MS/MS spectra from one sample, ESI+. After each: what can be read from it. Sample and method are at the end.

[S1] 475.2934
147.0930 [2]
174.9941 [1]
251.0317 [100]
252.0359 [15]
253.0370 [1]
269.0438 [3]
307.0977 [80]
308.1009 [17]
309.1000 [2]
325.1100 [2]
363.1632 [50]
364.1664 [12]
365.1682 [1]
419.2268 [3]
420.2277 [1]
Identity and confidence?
Tentative composition C26H35N8O+. Another ion of the same compound would help confirm this. Much of the strong signal is not assigned to this ion. Elutes at 5.7 min.

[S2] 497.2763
385.1496 [4] C19H21N4O5+
441.2140 [30] C23H29N4O5+ (C4H8 lost)
442.2182 [12]
497.2769 [100] C27H37N4O5+ precursor
Annotation?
Tentative composition C27H37N4O5+. This scan alone may not settle the call. Confidence 0.70. Elutes at 5.9 min.

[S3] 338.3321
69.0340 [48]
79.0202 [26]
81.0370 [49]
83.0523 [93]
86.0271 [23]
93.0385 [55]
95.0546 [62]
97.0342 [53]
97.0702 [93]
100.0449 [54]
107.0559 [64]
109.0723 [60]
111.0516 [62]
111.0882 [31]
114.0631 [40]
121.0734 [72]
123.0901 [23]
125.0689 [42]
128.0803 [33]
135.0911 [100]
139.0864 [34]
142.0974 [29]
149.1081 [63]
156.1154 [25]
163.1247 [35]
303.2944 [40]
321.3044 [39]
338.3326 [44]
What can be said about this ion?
Mass differences fit NH3 to 321.3044, H2O + NH3 to 303.2944. By mass alone: 69.0340 C4H5O+. Elutes at 6.8 min.

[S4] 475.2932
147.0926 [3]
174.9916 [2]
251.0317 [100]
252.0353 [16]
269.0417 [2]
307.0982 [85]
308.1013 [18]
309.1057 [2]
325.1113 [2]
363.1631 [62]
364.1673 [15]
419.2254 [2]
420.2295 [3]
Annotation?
Tentative composition C26H35N8O+. Another ion of the same compound would help confirm this. Much of the strong signal is not assigned to this ion. Elutes at 5.7 min.

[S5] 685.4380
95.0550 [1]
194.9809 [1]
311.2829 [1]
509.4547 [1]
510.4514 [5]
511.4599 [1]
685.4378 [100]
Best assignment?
Tentative composition C37H67O7P2+. This scan alone may not settle the call. Elutes at 7.3 min.

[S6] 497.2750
385.1429 [5]
441.2122 [28] C22H26N8NaO+ (C4H8 lost)
442.2133 [10]
443.2167 [4]
497.2750 [100] C26H34N8NaO+ precursor
Annotation?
Tentative composition C26H34N8NaO+. This scan alone may not settle the call. Confidence 0.78. Elutes at 5.6 min.

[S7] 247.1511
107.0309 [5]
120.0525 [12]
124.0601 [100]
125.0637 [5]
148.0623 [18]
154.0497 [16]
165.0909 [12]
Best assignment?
Not annotated. Elutes at 6.4 min.

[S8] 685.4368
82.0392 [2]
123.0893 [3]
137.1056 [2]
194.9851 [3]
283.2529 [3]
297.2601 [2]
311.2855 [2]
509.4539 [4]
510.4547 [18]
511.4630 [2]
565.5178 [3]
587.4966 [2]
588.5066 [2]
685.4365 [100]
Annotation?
Tentative composition C37H67O7P2+. This scan alone may not settle the call. Confidence 0.88. Elutes at 7.1 min.

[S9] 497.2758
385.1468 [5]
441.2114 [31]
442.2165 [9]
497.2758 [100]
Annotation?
Tentative composition C27H37N4O5+. This scan alone may not settle the call. Elutes at 5.9 min.

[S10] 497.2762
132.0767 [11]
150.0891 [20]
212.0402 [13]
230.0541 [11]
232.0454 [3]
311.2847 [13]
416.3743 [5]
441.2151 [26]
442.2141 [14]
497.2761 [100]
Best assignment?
Tentative composition C26H34N8NaO+. This scan alone may not settle the call. Elutes at 5.7 min.

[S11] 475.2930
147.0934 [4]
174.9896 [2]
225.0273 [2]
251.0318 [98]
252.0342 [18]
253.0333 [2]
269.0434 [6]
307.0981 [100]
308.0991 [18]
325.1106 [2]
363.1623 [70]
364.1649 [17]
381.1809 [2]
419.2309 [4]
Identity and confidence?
Tentative composition C26H35N8O+. Another ion of the same compound would help confirm this. Much of the strong signal is not assigned to this ion. Elutes at 5.7 min.

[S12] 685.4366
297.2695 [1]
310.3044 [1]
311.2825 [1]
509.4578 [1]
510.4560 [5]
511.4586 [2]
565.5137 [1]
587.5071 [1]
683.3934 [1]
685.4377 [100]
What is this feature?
Tentative composition C37H67O7P2+. This scan alone may not settle the call. Elutes at 7.3 min.

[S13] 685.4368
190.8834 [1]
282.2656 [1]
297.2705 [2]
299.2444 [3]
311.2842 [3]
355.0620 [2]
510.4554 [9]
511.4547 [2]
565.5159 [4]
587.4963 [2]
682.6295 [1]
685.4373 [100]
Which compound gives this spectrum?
Tentative composition C37H67O7P2+. This scan alone may not settle the call. Elutes at 7.2 min.

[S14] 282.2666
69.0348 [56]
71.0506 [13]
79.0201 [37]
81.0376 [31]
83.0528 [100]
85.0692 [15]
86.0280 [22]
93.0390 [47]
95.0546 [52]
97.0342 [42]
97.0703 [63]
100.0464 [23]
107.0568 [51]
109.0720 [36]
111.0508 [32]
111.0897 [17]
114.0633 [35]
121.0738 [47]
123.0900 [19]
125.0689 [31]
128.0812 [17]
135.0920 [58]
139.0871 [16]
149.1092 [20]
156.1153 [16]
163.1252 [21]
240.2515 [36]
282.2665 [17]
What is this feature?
No confident match or formula. Elutes at 6.0 min.

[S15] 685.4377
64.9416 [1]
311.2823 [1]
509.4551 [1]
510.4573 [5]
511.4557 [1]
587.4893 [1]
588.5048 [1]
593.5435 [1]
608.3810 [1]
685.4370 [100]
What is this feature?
Tentative composition C37H67O7P2+. This scan alone may not settle the call. Elutes at 7.4 min.

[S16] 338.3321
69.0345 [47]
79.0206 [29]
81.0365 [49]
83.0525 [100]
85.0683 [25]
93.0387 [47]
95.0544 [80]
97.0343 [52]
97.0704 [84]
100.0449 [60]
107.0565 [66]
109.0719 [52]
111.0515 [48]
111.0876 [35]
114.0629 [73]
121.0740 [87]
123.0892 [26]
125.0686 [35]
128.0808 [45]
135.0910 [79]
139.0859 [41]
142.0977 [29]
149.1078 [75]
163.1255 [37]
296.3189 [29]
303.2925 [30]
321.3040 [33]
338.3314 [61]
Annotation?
Mass differences fit NH3 to 321.3040. Elutes at 6.8 min.

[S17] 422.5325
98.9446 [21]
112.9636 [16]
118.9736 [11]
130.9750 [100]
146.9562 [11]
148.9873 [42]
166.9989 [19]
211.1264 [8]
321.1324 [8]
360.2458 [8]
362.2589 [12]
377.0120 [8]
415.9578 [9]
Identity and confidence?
Reads as inorganic or metal-containing ion. Confidence 0.80. Elutes at 5.2 min.

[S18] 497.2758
123.0528 [1]
385.1455 [3]
441.2111 [35] C22H26N8NaO+ (C4H8 lost)
442.2116 [6]
443.2214 [2]
497.2756 [100] C26H34N8NaO+ precursor
Which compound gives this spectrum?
Tentative composition C26H34N8NaO+. This scan alone may not settle the call. Confidence 0.78. Elutes at 5.7 min.

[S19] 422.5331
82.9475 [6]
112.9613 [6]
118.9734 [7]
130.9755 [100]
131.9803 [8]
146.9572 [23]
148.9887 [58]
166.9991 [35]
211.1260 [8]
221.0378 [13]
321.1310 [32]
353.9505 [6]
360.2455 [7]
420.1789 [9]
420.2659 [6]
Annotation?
Reads as inorganic or metal-containing ion. This scan alone may not settle the call. Confidence 0.78. Elutes at 5.2 min.

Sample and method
Sample origin: Micrococcus sp.
MS platform: impact HD
Study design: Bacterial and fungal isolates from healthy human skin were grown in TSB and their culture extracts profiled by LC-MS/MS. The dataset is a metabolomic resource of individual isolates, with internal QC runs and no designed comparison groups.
Material: culture extract of skin isolate
Extract: SPE HLB, 100% MeOH elution
Medium: TSB
Setting: human skin isolate
Title: Human Skin Microbiome Isolates
MassIVE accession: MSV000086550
